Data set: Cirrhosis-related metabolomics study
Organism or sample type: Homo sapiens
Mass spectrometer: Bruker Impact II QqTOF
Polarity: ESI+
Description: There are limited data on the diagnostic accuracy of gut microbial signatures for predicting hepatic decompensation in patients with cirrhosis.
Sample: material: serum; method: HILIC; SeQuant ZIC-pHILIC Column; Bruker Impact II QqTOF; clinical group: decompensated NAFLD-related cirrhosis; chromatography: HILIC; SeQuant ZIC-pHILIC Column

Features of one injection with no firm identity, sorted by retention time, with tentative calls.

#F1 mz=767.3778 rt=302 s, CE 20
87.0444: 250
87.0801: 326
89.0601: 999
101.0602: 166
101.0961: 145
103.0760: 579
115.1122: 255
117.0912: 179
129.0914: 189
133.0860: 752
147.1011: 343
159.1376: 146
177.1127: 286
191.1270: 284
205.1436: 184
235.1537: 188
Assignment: Fragments with one fitting formula: 89.0601 C4H9O2+, 87.0444 C4H7O2+. Commonly read as 89.0601 (polyethylene glycol unit), though other structures fit. The spectrum may be mixed.

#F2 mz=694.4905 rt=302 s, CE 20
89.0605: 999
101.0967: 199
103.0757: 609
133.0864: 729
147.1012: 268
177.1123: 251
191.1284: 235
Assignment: Fragments with one fitting formula: 89.0605 C4H9O2+. Commonly read as 89.0605 (polyethylene glycol unit), though other structures fit. Ranked ion formulas (unconfirmed): C39H68NO9+ (score 0.43, explains 100%). The spectrum may be mixed.

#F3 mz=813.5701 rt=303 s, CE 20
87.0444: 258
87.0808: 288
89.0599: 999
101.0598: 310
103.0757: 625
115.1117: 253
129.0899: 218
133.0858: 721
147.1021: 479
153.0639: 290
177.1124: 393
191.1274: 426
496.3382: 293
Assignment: Fragments with one fitting formula: 89.0599 C4H9O2+, 87.0444 C4H7O2+. Commonly read as 89.0599 (polyethylene glycol unit), though other structures fit. The spectrum may be mixed.

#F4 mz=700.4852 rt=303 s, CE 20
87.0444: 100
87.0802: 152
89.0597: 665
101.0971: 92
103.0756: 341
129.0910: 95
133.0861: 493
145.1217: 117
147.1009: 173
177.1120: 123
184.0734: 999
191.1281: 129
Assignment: Fragments with one fitting formula: 101.0971 C6H13O+, 89.0597 C4H9O2+, 87.0444 C4H7O2+. Commonly read as 89.0597 (polyethylene glycol unit), though other structures fit. Ranked ion formulas (unconfirmed): C36H72NNaO8P+ (score 0.11, explains 100%). The spectrum may be mixed.

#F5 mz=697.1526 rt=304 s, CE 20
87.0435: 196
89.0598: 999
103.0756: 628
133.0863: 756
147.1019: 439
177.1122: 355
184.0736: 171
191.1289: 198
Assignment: Fragments with one fitting formula: 89.0598 C4H9O2+, 87.0435 C4H7O2+. Commonly read as 89.0598 (polyethylene glycol unit), though other structures fit. Ranked ion formulas (unconfirmed): C37H29O14+ (score 0.11, explains 100%). The spectrum may be mixed.

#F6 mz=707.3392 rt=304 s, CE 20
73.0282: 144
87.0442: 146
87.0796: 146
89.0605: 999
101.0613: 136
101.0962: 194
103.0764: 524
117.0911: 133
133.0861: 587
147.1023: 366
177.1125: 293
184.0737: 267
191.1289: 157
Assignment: Fragments with one fitting formula: 103.0764 C5H11O2+, 89.0605 C4H9O2+, 87.0442 C4H7O2+. Commonly read as 89.0605 (polyethylene glycol unit), though other structures fit. Ranked ion formulas (unconfirmed): C38H52NaO11+ (score 0.10, explains 95%). The spectrum may be mixed.

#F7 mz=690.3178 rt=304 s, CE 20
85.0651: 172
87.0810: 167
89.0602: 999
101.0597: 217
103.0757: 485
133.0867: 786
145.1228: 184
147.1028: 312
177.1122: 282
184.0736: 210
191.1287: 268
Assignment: Fragments with one fitting formula: 89.0602 C4H9O2+. Commonly read as 89.0602 (polyethylene glycol unit), though other structures fit. Ranked ion formulas (unconfirmed): C28H52NO18+ (score 0.25, explains 100%). The spectrum may be mixed.

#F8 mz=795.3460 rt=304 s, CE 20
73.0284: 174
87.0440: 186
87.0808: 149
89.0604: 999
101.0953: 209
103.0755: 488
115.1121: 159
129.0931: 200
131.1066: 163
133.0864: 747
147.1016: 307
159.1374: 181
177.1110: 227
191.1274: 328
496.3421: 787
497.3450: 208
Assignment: Fragments with one fitting formula: 89.0604 C4H9O2+, 87.0440 C4H7O2+, 73.0284 C3H5O2+. Commonly read as 89.0604 (polyethylene glycol unit), though other structures fit. The spectrum may be mixed.

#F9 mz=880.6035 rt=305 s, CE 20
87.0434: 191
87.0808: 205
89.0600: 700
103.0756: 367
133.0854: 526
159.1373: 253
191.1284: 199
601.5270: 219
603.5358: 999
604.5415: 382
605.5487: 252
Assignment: Fragments with one fitting formula: 89.0600 C4H9O2+, 87.0434 C4H7O2+. Commonly read as 89.0600 (polyethylene glycol unit), though other structures fit. The spectrum may be mixed.

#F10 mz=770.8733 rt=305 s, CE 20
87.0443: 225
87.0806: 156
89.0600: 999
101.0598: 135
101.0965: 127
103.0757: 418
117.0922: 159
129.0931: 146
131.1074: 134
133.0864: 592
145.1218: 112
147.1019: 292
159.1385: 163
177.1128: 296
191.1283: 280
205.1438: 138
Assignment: Fragments with one fitting formula: 117.0922 C6H13O2+, 89.0600 C4H9O2+, 87.0443 C4H7O2+. Commonly read as 89.0600 (polyethylene glycol unit), though other structures fit. The spectrum may be mixed.

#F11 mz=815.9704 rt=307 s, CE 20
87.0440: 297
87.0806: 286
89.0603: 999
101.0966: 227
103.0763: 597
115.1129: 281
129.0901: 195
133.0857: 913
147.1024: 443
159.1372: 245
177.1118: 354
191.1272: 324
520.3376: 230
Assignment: Fragments with one fitting formula: 103.0763 C5H11O2+, 89.0603 C4H9O2+, 87.0440 C4H7O2+. Commonly read as 89.0603 (polyethylene glycol unit), though other structures fit. The spectrum may be mixed.

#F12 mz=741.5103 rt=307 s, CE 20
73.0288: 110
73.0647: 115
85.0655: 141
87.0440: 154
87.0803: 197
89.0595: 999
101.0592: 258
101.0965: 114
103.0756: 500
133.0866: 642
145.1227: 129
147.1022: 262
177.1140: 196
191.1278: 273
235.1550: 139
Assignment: Fragments with one fitting formula: 89.0595 C4H9O2+, 87.0440 C4H7O2+, 73.0288 C3H5O2+. Commonly read as 89.0595 (polyethylene glycol unit), though other structures fit. The spectrum may be mixed.

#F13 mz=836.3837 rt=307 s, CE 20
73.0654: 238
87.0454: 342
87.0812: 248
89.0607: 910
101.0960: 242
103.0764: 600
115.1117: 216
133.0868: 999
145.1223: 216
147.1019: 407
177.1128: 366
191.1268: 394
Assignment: Fragments with one fitting formula: 103.0764 C5H11O2+, 89.0607 C4H9O2+, 87.0454 C4H7O2+. Commonly read as 89.0607 (polyethylene glycol unit), though other structures fit. The spectrum may be mixed.

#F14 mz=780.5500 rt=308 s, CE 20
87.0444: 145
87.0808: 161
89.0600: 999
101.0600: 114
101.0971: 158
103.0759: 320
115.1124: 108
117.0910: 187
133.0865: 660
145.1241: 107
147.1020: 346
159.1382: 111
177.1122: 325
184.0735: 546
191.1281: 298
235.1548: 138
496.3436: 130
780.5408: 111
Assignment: Tentative composition C44H79NO8P+. A better scan would help confirm this. (p = 0.69) The spectrum may be mixed.

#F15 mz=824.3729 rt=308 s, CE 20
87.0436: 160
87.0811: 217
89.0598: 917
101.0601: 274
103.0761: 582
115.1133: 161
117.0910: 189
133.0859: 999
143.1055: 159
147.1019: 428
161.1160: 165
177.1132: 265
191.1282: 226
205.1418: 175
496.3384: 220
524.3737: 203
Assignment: Fragments with one fitting formula: 115.1133 C7H15O+, 89.0598 C4H9O2+, 87.0436 C4H7O2+. Commonly read as 89.0598 (polyethylene glycol unit), though other structures fit. The spectrum may be mixed.
